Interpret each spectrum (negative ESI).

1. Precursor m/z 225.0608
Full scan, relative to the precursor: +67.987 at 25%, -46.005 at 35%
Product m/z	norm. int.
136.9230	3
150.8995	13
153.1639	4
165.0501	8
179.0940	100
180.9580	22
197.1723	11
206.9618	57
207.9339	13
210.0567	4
Tentative composition C7H13O8-. This scan alone may not settle the call. Some main peaks are unassigned, so the spectrum may be mixed. Observed at 5.9 min. Collision energy 35.

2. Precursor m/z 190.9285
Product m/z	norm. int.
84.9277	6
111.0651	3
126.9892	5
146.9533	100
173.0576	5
Likely inorganic or metal-containing ion. This scan alone may not settle the call. Observed at 5.9 min. Collision energy 35.

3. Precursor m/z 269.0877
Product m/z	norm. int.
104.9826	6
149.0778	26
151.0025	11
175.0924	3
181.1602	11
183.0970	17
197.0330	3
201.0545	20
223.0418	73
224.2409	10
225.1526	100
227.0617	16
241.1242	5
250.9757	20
Tentative composition C9H17O9-. This ion alone may not settle the call. Some main peaks are unassigned, so the spectrum may be mixed. The spectrum may be mixed. Observed at 5.9 min. Collision energy 35.

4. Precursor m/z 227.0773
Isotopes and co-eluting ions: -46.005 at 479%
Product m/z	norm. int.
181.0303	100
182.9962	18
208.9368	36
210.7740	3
Tentative composition C7H15O8-. This ion alone may not settle the call. Some main peaks are unassigned, so the spectrum may be mixed. Observed at 5.9 min. Collision energy 35.

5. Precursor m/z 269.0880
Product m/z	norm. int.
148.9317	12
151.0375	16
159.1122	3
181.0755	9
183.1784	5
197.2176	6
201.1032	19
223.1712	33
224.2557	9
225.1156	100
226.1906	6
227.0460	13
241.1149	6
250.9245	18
Tentative composition C9H17O9-. This ion alone may not settle the call. Some main peaks are unassigned, so the spectrum may be mixed. The spectrum may be mixed. Observed at 6.0 min. Collision energy 35.

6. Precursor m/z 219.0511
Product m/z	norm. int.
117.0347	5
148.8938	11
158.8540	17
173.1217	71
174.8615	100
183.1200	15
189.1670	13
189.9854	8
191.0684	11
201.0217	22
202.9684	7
Tentative composition C8H11O7-. This scan alone may not settle the call. Some main peaks are unassigned, so the spectrum may be mixed. Observed at 6.1 min. Collision energy 35.

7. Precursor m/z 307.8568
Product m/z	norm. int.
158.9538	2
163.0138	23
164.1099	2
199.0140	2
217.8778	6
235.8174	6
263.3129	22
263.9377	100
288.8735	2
Likely inorganic or metal-containing ion. Observed at 6.1 min. Collision energy 35.

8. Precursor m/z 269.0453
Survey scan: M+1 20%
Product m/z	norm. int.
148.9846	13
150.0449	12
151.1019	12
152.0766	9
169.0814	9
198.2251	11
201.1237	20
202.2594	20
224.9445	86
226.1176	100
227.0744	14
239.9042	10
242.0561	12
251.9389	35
Tentative composition C15H9O5-. Some main peaks are unassigned, so the spectrum may be mixed. Observed at 6.1 min. Collision energy 35.

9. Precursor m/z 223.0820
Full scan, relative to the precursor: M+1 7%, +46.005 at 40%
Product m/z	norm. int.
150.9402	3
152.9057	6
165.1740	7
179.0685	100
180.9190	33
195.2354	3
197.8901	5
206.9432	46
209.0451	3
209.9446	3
Tentative composition C8H15O7-. This scan alone may not settle the call. Some main peaks are unassigned, so the spectrum may be mixed. Observed at 6.1 min. Collision energy 35.

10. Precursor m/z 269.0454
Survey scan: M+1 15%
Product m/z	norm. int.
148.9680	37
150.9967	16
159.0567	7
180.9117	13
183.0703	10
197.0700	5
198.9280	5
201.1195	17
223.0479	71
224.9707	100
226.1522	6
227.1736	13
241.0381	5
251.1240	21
Tentative composition C15H9O5-. This scan alone may not settle the call. Some main peaks are unassigned, so the spectrum may be mixed. Observed at 6.2 min. Collision energy 35.

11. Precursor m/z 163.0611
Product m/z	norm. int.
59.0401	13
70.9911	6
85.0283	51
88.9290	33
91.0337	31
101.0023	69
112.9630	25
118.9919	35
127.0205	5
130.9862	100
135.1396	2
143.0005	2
Tentative composition C6H11O5-. Some main peaks are unassigned, so the spectrum may be mixed. Observed at 6.2 min. Collision energy 35.

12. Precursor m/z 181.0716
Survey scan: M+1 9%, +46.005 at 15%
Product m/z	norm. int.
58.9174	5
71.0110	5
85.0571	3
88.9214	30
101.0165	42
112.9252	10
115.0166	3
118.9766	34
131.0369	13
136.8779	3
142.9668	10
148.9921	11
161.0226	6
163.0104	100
Tentative composition C6H13O6-. Some main peaks are unassigned, so the spectrum may be mixed. Observed at 6.2 min. Collision energy 35.

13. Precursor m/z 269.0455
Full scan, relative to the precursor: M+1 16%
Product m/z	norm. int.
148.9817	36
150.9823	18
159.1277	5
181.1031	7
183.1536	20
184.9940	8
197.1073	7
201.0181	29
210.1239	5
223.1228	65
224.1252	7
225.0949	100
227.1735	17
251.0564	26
Tentative composition C15H9O5-. Some main peaks are unassigned, so the spectrum may be mixed. Observed at 6.2 min. Collision energy 35.

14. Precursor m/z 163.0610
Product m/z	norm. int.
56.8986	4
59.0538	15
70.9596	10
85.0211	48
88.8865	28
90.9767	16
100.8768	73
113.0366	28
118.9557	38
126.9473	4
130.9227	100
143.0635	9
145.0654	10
Tentative composition C6H11O5-. Some main peaks are unassigned, so the spectrum may be mixed. Observed at 6.2 min. Collision energy 35.

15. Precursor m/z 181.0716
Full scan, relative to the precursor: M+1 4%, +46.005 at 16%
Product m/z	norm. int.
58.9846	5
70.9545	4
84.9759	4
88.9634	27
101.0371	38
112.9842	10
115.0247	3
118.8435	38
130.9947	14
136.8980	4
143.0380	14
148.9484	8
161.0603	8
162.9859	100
Tentative composition C6H13O6-. This scan alone may not settle the call. Some main peaks are unassigned, so the spectrum may be mixed. Observed at 6.3 min. Collision energy 35.

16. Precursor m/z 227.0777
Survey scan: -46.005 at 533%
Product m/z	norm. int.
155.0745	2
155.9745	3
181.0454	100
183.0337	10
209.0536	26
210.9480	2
Tentative composition C7H15O8-. This scan alone may not settle the call. Some main peaks are unassigned, so the spectrum may be mixed. Observed at 6.5 min. Collision energy 35.

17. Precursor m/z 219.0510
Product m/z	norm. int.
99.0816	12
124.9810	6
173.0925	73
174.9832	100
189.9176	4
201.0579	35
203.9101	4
Tentative composition C8H11O7-. This scan alone may not settle the call. Some main peaks are unassigned, so the spectrum may be mixed. Observed at 6.6 min. Collision energy 35.

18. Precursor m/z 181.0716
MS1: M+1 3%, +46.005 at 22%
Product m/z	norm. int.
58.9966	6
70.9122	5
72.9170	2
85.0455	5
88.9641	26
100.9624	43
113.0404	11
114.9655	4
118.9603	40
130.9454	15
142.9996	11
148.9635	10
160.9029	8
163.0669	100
Tentative composition C6H13O6-. Some main peaks are unassigned, so the spectrum may be mixed. Observed at 6.7 min. Collision energy 35.

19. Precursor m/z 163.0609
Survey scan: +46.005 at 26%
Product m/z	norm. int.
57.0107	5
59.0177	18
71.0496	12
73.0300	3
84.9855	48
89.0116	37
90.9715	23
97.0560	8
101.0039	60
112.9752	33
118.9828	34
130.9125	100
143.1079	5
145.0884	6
Tentative composition C6H11O5-. Some main peaks are unassigned, so the spectrum may be mixed. Observed at 6.7 min. Collision energy 35.

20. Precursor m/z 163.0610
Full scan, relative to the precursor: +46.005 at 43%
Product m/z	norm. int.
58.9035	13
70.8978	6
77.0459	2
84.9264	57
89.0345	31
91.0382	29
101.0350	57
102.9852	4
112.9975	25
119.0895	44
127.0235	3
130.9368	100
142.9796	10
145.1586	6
Tentative composition C6H11O5-. Some main peaks are unassigned, so the spectrum may be mixed. Observed at 6.8 min. Collision energy 35.

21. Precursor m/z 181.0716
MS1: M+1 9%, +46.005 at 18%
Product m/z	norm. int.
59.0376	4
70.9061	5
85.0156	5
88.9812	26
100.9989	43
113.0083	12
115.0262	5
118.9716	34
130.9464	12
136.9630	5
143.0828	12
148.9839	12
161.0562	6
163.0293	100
Tentative composition C6H13O6-. Some main peaks are unassigned, so the spectrum may be mixed. Observed at 6.8 min. Collision energy 35.

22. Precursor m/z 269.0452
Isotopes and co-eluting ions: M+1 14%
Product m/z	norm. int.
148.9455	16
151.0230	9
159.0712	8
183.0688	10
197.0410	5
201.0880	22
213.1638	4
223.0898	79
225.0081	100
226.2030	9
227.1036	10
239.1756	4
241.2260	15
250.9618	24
Tentative composition C15H9O5-. This scan alone may not settle the call. Some main peaks are unassigned, so the spectrum may be mixed. Observed at 6.8 min. Collision energy 35.

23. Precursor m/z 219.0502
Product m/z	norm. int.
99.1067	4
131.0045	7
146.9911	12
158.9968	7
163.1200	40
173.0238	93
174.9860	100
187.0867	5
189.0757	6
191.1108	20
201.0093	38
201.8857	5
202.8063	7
Tentative composition C8H11O7-. This scan alone may not settle the call. Some main peaks are unassigned, so the spectrum may be mixed. Observed at 6.8 min. Collision energy 35.

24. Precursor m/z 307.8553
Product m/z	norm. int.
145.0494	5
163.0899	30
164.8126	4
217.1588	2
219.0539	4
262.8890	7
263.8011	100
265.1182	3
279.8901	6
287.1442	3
Likely inorganic or metal-containing ion. This scan alone may not settle the call. Observed at 6.9 min. Collision energy 35.

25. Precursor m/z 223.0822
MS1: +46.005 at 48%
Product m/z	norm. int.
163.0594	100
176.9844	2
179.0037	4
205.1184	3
Tentative composition C8H15O7-. Some main peaks are unassigned, so the spectrum may be mixed. Observed at 6.9 min. Collision energy 35.

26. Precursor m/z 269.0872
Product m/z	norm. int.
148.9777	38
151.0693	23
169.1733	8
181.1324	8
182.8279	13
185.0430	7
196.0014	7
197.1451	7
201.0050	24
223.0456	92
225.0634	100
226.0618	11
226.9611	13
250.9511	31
Tentative composition C9H17O9-. This ion alone may not settle the call. The spectrum may be mixed. Observed at 6.9 min. Collision energy 35.

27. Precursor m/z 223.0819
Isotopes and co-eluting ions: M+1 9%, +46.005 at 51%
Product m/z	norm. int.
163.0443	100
Tentative composition C8H15O7-. This scan alone may not settle the call. Some main peaks are unassigned, so the spectrum may be mixed. Observed at 7.1 min. Collision energy 35.

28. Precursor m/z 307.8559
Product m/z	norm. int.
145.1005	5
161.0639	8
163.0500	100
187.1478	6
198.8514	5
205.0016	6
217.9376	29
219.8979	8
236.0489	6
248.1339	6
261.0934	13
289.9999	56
Likely inorganic or metal-containing ion. This scan alone may not settle the call. Observed at 7.1 min. Collision energy 35.

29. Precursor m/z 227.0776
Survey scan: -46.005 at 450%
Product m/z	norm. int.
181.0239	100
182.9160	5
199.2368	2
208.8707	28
Tentative composition C7H15O8-. This scan alone may not settle the call. Some main peaks are unassigned, so the spectrum may be mixed. Observed at 7.1 min. Collision energy 35.

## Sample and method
Listed for the study as a whole: Petroselinum crispum, blank sample
MS platform: LTQ-FT (Thermo Fisher Scientific)
This injection: organism: Petroselinum crispum; cultivar: Paramount; tissue: shoot
Study: LC-MS analysis of parsley
Accession: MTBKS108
